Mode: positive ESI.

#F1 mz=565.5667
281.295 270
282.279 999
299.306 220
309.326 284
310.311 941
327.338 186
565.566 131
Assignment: Likely N-[2-(hexadecanoylamino)ethyl]octadecanamide, CCCCCCCCCCCCCCCCCC(=O)NCCNC(=O)CCCCCCCCCCCCCCC or a close isomer (C36H72N2O2, [M+H]+). Likely class: Fatty Acyls. Retention time: 11.2 min.
Fragment ions: 281.295 C18H37N2+; 282.279 C18H36NO+; 299.306 C18H39N2O+; 309.326 C20H41N2+; 310.311 C20H40NO+; 327.338 C20H43N2O+; 565.566 C36H73N2O2+ precursor
Candidates for C36H72N2O2 [M+H]+, with the chance of each: N-[2-(hexadecanoylamino)ethyl]octadecanamide, CCCCCCCCCCCCCCCCCC(=O)NCCNC(=O)CCCCCCCCCCCCCCC: 0.73; none of these: 0.27

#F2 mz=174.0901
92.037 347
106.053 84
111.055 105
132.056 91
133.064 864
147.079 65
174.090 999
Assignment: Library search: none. Formula: undetermined. Retention time: 11.3 min.

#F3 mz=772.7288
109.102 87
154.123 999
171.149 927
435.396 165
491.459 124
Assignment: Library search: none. Formula: undetermined. Retention time: 11.3 min.

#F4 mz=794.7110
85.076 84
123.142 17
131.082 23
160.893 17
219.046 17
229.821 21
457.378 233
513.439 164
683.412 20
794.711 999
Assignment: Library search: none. Formula: undetermined. Retention time: 11.3 min.

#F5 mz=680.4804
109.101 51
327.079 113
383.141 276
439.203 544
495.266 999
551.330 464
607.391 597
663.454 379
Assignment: [M+NH4]+ of C42H63O4P, probably Tris(2,4-di-tert-butylphenyl)phosphate, CC(C)(C)c1ccc(OP(=O)(Oc2ccc(C(C)(C)C)cc2C(C)(C)C)Oc2ccc(C(C)(C)C)cc2C(C)(C)C)c(C(C)(C)C)c1. Likely class: Organic phosphoric acids and derivatives. Retention time: 11.3 min.
Fragment ions: 109.101 C8H13+; 327.079 C18H16O4P+; 383.141 C22H24O4P+; 439.203 C26H32O4P+; 495.266 C30H40O4P+ (loss of C12H27N); 551.330 C34H48O4P+ (loss of C8H19N); 607.391 C38H56O4P+ (loss of C4H11N); 663.454 C42H64O4P+ (loss of NH3)
Candidates for C42H63O4P [M+NH4]+, with the chance of each: Tris(2,4-di-tert-butylphenyl)phosphate, CC(C)(C)c1ccc(OP(=O)(Oc2ccc(C(C)(C)C)cc2C(C)(C)C)Oc2ccc(C(C)(C)C)cc2C(C)(C)C)c(C(C)(C)C)c1: 0.84; none of these: 0.16

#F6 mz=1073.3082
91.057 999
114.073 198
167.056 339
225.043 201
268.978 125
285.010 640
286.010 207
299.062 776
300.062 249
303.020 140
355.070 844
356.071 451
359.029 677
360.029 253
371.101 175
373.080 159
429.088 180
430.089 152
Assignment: Likely siloxane background ion. Retention time: 11.3 min.

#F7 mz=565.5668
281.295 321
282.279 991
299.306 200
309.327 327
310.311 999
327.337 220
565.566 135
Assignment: Likely N-[2-(hexadecanoylamino)ethyl]octadecanamide, CCCCCCCCCCCCCCCCCC(=O)NCCNC(=O)CCCCCCCCCCCCCCC or a close isomer (C36H72N2O2, [M+H]+). Likely class: Fatty Acyls. Retention time: 11.3 min.
Fragment ions: 281.295 C18H37N2+; 282.279 C18H36NO+; 299.306 C18H39N2O+; 309.327 C20H41N2+; 310.311 C20H40NO+; 327.337 C20H43N2O+; 565.566 C36H73N2O2+ precursor
Candidates for C36H72N2O2 [M+H]+, with the chance of each: N-[2-(hexadecanoylamino)ethyl]octadecanamide, CCCCCCCCCCCCCCCCCC(=O)NCCNC(=O)CCCCCCCCCCCCCCC: 0.73; none of these: 0.27

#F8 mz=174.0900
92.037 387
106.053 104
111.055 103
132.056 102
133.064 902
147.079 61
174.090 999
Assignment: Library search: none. Formula: undetermined. Retention time: 11.4 min.

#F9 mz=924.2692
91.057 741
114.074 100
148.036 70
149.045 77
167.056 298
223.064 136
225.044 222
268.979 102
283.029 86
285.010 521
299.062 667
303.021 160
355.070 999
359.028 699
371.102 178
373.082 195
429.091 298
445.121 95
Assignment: Likely siloxane background ion. Retention time: 11.4 min.

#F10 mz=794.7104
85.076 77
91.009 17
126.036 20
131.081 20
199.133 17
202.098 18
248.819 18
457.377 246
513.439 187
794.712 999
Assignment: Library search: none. Formula: undetermined. Retention time: 11.4 min.

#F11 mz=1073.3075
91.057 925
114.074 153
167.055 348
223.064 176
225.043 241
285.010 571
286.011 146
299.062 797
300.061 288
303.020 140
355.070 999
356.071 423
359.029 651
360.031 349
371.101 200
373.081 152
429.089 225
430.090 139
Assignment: Likely siloxane background ion. Retention time: 11.4 min.

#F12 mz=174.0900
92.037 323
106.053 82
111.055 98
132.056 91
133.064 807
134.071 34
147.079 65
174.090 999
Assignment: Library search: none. Formula: undetermined. Retention time: 11.4 min.

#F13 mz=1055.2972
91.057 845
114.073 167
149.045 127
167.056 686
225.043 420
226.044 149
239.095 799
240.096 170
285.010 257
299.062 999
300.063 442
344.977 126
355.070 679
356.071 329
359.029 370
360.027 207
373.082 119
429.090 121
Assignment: Likely siloxane background ion. Retention time: 11.4 min.

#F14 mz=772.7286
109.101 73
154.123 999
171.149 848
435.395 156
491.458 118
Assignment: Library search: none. Formula: undetermined. Retention time: 11.5 min.

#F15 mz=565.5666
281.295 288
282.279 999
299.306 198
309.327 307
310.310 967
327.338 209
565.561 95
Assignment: Likely N-[2-(hexadecanoylamino)ethyl]octadecanamide, CCCCCCCCCCCCCCCCCC(=O)NCCNC(=O)CCCCCCCCCCCCCCC or a close isomer (C36H72N2O2, [M+H]+). Retention time: 11.5 min.
Fragment ions: 281.295 C18H37N2+; 282.279 C18H36NO+; 299.306 C18H39N2O+; 309.327 C20H41N2+; 310.310 C20H40NO+; 327.338 C20H43N2O+; 565.561 C36H73N2O2+ precursor
Candidates for C36H72N2O2 [M+H]+, with the chance of each: N-[2-(hexadecanoylamino)ethyl]octadecanamide, CCCCCCCCCCCCCCCCCC(=O)NCCNC(=O)CCCCCCCCCCCCCCC: 0.73; none of these: 0.27

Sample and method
Source given for the study: environmental samples
MS platform: Q Exactive
Method: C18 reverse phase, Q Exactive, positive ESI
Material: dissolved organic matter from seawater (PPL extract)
Extract: solid phase extraction (PPL), methanol
Project: Lab ETNP 2017 and 2018
Tags: DOM, marine metabolomes
